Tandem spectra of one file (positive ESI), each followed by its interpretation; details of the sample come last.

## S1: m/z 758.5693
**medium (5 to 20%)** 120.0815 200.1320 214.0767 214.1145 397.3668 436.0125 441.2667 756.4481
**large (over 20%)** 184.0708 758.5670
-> Composition C42H81NO8P+; not identified further. Retention time: 88 s.

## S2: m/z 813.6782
**medium (5 to 20%)** 124.9996 [C2H6O4P+] 138.0570 185.0793 204.0831 207.9958 264.2705 339.2858 635.5610 751.5359
**large (over 20%)** 184.0725 [C5H15NO4P+]
-> C47H94N2O6P+; most likely C47H93N2O6P as [M+H]+. No structure assigned. A better scan would help confirm this. Estimated probability 0.70. Retention time: 98 s.

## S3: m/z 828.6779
**medium (5 to 20%)** 48.0697 86.1068 184.1033 185.0768 324.6952 451.2452 555.3873 826.6636
**large (over 20%)** 184.0726 [C5H15NO4P+] 828.6846 [C48H95NO7P+ precursor]
-> Tentatively the lipid PC O-40:2 (C48H94NO7P, [M+H]+). A better scan would help confirm this. Estimated probability 0.65. Retention time: 107 s.

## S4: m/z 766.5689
**medium (5 to 20%)** 104.1065 [C5H14NO+] 133.0900 146.9840 [C4H4O4P+] 357.1968 557.3924 [C31H58O6P+] 577.5323 707.4883 708.5034 709.5083 [C40H72NO7P+•]
**large (over 20%)** 184.0731 [C5H15NO4P+]
-> Best ion formula, uncertain: C44H81NO7P+. Estimated probability 0.58. Retention time: 108 s.

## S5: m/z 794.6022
**medium (5 to 20%)** 138.0477 195.0002 264.2722 275.2768 605.5410 606.5563 614.4493 792.6053
**large (over 20%)** 184.0717 [C9H12O4+•] 184.1017
-> Tentatively the lipid PC O-38:5 (C46H84NO7P, [M+H]+). Estimated probability 0.57. Retention time: 109 s.

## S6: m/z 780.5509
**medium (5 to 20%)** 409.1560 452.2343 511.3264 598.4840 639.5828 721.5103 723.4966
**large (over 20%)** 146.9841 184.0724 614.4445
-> Best ion formula, uncertain: C44H79NO8P+. Retention time: 112 s.

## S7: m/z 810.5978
**medium (5 to 20%)** 73.0041 105.1233 146.9810 340.2921 472.1228 614.4548 [C34H65NO6P+] 670.6125 [C44H80NO3+] 810.6027 [C46H85NO8P+ precursor]
**large (over 20%)** 184.0724 [C5H15NO4P+] 339.2867
-> Probably PC 38:4, C46H84NO8P, as [M+H]+. Estimated probability 0.74. Retention time: 115 s.

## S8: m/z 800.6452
**medium (5 to 20%)** 86.0948 184.1004 185.0743 442.9817 535.5161 555.3940 615.4527 797.5327 800.6487 [C46H91NO7P+ precursor]
**large (over 20%)** 184.0724 [C5H15NO4P+]
-> Best ion formula, uncertain: C46H91NO7P+. A better scan would help confirm this. Estimated probability 0.74. Retention time: 116 s.

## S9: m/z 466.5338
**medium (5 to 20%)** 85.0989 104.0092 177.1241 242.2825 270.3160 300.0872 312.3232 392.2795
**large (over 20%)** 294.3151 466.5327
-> Best ion formula, uncertain: C32H68N+. Retention time: 119 s.

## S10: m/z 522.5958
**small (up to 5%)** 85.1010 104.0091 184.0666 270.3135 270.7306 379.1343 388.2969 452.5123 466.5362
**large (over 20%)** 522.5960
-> Best ion formula, uncertain: C36H76N+. Retention time: 140 s.

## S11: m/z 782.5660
**medium (5 to 20%)** 449.2341 600.5031 637.5674 [C40H78O3P+] 665.5278 [C40H74O5P+] 723.4788 723.5250 723.5774 782.5718 [C44H81NO8P+ precursor]
**large (over 20%)** 146.9829 184.0725 [C5H15NO4P+]
-> C44H81NO8P+; most likely C44H80NO8P as [M+H]+. No structure assigned. Class: Glycerophospholipids. Estimated probability 0.76. Retention time: 147 s.

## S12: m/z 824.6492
**medium (5 to 20%)** 148.1238 185.0717 223.9733 305.9769 440.9583 514.4669 621.6309 [C45H81+] 640.6683 765.5708
**large (over 20%)** 184.0727 [C5H15NO4P+]
-> C48H91NO7P+; most likely C48H90NO7P as [M+H]+. No structure assigned. Class: Glycerophospholipids. Estimated probability 0.74. Retention time: 148 s.

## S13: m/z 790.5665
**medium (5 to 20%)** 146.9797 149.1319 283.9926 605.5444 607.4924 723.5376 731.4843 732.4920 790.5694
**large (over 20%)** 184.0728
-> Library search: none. No confident formula. Retention time: 168 s.

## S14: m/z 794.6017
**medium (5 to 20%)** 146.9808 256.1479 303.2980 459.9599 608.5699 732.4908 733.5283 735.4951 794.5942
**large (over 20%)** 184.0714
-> Best ion formula, uncertain: C46H85NO7P+. Retention time: 175 s.

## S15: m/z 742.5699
**medium (5 to 20%)** 80.1107 86.0944 185.0778 270.9721 281.9419 373.0768 409.0736 451.2604 615.4913 [C39H68O3P+]
**large (over 20%)** 184.0731 [C5H15NO4P+]
-> Tentatively the lipid PC O-34:3 (C42H80NO7P, [M+H]+). Estimated probability 0.57. Retention time: 188 s.

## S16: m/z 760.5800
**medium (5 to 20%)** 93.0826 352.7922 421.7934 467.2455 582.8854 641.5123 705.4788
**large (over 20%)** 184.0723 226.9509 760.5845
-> Tentatively the lipid PC 34:1 (C42H82NO8P, [M+H]+). Much of the strong signal is not assigned to this ion. Retention time: 190 s.

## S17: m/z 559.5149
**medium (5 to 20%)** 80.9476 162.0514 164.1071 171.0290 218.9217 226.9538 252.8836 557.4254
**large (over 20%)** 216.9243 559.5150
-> Best ion formula, uncertain: C34H68N2NaO2+. Another ion of the same compound would help confirm this. Retention time: 201 s.

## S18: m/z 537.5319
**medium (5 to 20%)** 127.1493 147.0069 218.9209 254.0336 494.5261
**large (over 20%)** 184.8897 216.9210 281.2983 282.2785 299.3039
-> Best ion formula, uncertain: C34H69N2O2+. A better scan would help confirm this. Much of the strong signal is not assigned to this ion. Retention time: 203 s.

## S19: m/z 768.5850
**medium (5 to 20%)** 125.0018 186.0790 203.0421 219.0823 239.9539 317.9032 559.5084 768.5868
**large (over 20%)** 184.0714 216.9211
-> Best ion formula, uncertain: C44H83NO7P+. A better scan would help confirm this. Retention time: 209 s.

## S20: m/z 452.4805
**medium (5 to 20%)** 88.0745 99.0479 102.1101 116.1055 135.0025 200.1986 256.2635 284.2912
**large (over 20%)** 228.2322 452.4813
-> Best ion formula, uncertain: C30H62NO+. A better scan would help confirm this. Retention time: 214 s.

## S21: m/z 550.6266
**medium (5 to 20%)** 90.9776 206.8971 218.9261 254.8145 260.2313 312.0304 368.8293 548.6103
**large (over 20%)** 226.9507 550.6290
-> Best ion formula, uncertain: C38H80N+. A better scan would help confirm this. Much of the strong signal is not assigned to this ion. Retention time: 241 s.

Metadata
Acquired on: maXis
This injection: method: C18 reversed-phase, positive ESI, maXis qTOF; run type: blank
Dataset: Cross Sectional CF Sputum Samples
Keywords: cystic fibrosis, sputum
Accession: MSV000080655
